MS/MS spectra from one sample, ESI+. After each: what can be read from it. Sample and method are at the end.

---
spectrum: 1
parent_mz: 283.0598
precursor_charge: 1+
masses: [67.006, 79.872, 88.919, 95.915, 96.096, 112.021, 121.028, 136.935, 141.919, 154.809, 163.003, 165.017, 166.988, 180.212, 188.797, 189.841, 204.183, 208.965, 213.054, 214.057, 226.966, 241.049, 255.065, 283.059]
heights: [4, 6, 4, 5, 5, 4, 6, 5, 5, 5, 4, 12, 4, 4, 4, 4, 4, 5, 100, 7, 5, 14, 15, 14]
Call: Neutral losses: CO to 255.065, C2H2O to 241.049. Tentative formulas, best first: C16H11O5+ 0.32.

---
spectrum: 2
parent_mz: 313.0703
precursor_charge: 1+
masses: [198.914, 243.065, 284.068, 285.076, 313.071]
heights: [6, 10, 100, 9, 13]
ion: [null, "C14H11O4+ loss of C3H2O2", null, "C16H13O5+ loss of CO", "precursor"]
Call: Ion formula probably C17H13O6+. Confidence 0.71.

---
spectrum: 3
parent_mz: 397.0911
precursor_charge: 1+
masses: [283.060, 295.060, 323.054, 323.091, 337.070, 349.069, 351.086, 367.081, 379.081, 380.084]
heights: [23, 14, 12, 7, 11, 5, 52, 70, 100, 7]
ion: ["C16H11O5+", "C17H11O5+", "C18H11O6+ loss of C3H6O2", "C19H15O5+ loss of C2H2O3", "C19H13O6+ loss of C2H4O2", "C20H13O6+ loss of CH4O2", "C20H15O6+ loss of CH2O2", "C20H15O7+ loss of CH2O", "C21H15O7+ loss of H2O", null]
Call: Ion C21H17O8+, likely [M+H]+ of C21H16O8; structure open. Confidence 0.78.

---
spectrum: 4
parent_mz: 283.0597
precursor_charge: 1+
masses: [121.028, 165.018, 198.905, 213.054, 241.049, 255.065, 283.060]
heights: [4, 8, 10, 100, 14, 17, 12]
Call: Neutral losses: CO to 255.065, C2H2O to 241.049.

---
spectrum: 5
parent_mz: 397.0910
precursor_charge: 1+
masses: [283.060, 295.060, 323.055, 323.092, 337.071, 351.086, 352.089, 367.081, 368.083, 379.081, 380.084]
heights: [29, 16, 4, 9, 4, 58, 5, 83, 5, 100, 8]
ion: ["C16H11O5+", "C17H11O5+", "C18H11O6+ loss of C3H6O2", "C19H15O5+ loss of C2H2O3", "C19H13O6+ loss of C2H4O2", "C20H15O6+ loss of CH2O2", null, "C20H15O7+ loss of CH2O", null, "C21H15O7+ loss of H2O", null]
Call: Ion C21H17O8+, likely [M+H]+ of C21H16O8; structure open. Confidence 0.78.

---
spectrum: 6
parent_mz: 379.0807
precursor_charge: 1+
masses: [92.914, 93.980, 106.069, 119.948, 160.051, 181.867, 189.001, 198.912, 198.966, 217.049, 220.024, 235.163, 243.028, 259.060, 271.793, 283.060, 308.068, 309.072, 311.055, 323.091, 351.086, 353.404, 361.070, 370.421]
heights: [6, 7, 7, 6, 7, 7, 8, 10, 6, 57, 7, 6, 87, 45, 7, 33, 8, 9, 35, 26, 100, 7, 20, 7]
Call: Neutral losses: H2O to 361.070, CO to 351.086. Tentative formulas, best first: C13H19N2O9S+ 0.23.

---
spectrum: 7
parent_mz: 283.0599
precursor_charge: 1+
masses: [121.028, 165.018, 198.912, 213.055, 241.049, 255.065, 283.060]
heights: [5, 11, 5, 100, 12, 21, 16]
ion: ["C7H5O2+", "C8H5O4+", null, "C13H9O3+ loss of C3H2O2", "C14H9O4+ loss of C2H2O", "C15H11O4+ loss of CO", "precursor"]
Call: Ion C16H11O5+, likely [M+H]+ of C16H10O5; structure open. Confidence 0.78.
Structure candidates for C16H10O5 [M+H]+, most likely first: 3-acetyl-1,8-dihydroxyanthracene-9,10-dione, CC(=O)c1cc(O)c2c(c1)C(=O)c1cccc(O)c1C2=O, p=26%; 1-acetyl-4,5-dihydroxyanthracene-9,10-dione, CC(=O)c1ccc(O)c2c1C(=O)c1cccc(O)c1C2=O, p=3%; not listed, p=71%

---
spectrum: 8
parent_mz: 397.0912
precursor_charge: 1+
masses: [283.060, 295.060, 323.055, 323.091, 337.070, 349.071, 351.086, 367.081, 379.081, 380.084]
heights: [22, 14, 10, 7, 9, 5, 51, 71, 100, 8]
ion: ["C16H11O5+", "C17H11O5+", "C18H11O6+ loss of C3H6O2", "C19H15O5+ loss of C2H2O3", "C19H13O6+ loss of C2H4O2", "C20H13O6+ loss of CH4O2", "C20H15O6+ loss of CH2O2", "C20H15O7+ loss of CH2O", "C21H15O7+ loss of H2O", null]
Call: Ion C21H17O8+, likely [M+H]+ of C21H16O8; structure open. Confidence 0.78.

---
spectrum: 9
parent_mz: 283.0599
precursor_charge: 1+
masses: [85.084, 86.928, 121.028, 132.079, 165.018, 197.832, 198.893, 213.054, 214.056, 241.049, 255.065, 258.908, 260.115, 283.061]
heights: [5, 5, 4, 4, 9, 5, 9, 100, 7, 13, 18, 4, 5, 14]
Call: Neutral losses: CO to 255.065, C2H2O to 241.049.

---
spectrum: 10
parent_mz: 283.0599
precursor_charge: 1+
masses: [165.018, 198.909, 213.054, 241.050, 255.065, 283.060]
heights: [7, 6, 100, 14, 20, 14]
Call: Neutral losses: CO to 255.065, C2H2O to 241.050.

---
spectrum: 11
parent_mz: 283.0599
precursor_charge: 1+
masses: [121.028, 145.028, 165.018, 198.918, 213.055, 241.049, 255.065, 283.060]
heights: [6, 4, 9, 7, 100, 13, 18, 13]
ion: ["C7H5O2+", "C9H5O2+", "C8H5O4+", null, "C13H9O3+ loss of C3H2O2", "C14H9O4+ loss of C2H2O", "C15H11O4+ loss of CO", "precursor"]
Call: Ion C16H11O5+, likely [M+H]+ of C16H10O5; structure open. Confidence 0.76.
Structure candidates for C16H10O5 [M+H]+, most likely first: 3-acetyl-1,8-dihydroxyanthracene-9,10-dione, CC(=O)c1cc(O)c2c(c1)C(=O)c1cccc(O)c1C2=O, p=25%; 1-acetyl-4,5-dihydroxyanthracene-9,10-dione, CC(=O)c1ccc(O)c2c1C(=O)c1cccc(O)c1C2=O, p=3%; not listed, p=72%

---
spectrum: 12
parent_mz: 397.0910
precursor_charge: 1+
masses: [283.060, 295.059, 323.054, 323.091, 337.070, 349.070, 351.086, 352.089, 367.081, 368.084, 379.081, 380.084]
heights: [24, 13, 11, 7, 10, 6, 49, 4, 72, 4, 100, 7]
ion: ["C16H11O5+", "C17H11O5+", "C18H11O6+ loss of C3H6O2", "C19H15O5+ loss of C2H2O3", "C19H13O6+ loss of C2H4O2", "C20H13O6+ loss of CH4O2", "C20H15O6+ loss of CH2O2", null, "C20H15O7+ loss of CH2O", null, "C21H15O7+ loss of H2O", null]
Call: Ion C21H17O8+, likely [M+H]+ of C21H16O8; structure open. Confidence 0.77.

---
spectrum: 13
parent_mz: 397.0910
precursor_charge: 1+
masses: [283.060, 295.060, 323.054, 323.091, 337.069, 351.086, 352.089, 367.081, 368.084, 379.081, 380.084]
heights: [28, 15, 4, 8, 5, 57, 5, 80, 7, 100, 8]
ion: ["C16H11O5+", "C17H11O5+", "C18H11O6+ loss of C3H6O2", "C19H15O5+ loss of C2H2O3", "C19H13O6+ loss of C2H4O2", "C20H15O6+ loss of CH2O2", null, "C20H15O7+ loss of CH2O", null, "C21H15O7+ loss of H2O", null]
Call: Ion C21H17O8+, likely [M+H]+ of C21H16O8; structure open. Confidence 0.78.

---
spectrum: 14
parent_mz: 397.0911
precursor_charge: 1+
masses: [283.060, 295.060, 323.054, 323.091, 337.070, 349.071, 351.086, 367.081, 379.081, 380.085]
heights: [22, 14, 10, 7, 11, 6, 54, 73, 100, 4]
ion: ["C16H11O5+", "C17H11O5+", "C18H11O6+ loss of C3H6O2", "C19H15O5+ loss of C2H2O3", "C19H13O6+ loss of C2H4O2", "C20H13O6+ loss of CH4O2", "C20H15O6+ loss of CH2O2", "C20H15O7+ loss of CH2O", "C21H15O7+ loss of H2O", null]
Call: Ion C21H17O8+, likely [M+H]+ of C21H16O8; structure open. Confidence 0.78.

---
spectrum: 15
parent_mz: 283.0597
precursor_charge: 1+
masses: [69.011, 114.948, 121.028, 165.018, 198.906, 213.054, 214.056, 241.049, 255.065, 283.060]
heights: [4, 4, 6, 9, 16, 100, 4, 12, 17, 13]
ion: [null, null, "C7H5O2+", "C8H5O4+", null, "C13H9O3+ loss of C3H2O2", null, "C14H9O4+ loss of C2H2O", "C15H11O4+ loss of CO", "precursor"]
Call: Ion C16H11O5+, likely [M+H]+ of C16H10O5; structure open. Confidence 0.76.
Structure candidates for C16H10O5 [M+H]+, most likely first: 3-acetyl-1,8-dihydroxyanthracene-9,10-dione, CC(=O)c1cc(O)c2c(c1)C(=O)c1cccc(O)c1C2=O, p=25%; 1-acetyl-4,5-dihydroxyanthracene-9,10-dione, CC(=O)c1ccc(O)c2c1C(=O)c1cccc(O)c1C2=O, p=3%; not listed, p=72%

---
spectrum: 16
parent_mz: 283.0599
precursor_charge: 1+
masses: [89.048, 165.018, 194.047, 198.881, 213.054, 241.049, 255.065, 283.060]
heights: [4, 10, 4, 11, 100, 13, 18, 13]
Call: Neutral losses: CO to 255.065, C2H2O to 241.049.

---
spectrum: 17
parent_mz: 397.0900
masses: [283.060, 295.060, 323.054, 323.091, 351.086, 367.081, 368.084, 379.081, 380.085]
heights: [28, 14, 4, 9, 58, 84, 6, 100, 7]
ion: ["C16H11O5+", "C17H11O5+", "C18H11O6+ loss of C3H6O2", "C19H15O5+ loss of C2H2O3", "C20H15O6+ loss of CH2O2", "C20H15O7+ loss of CH2O", null, "C21H15O7+ loss of H2O", null]
Call: Ion C21H17O8+, likely [M+H]+ of C21H16O8; structure open. Confidence 0.78.

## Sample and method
Acquired on: LTQ Orbitrap
Extract: 75% methanol with 0.1% formic acid
Material: polyphenol standard compound
Run type: standard
Project: MSn study of polyphenol standards
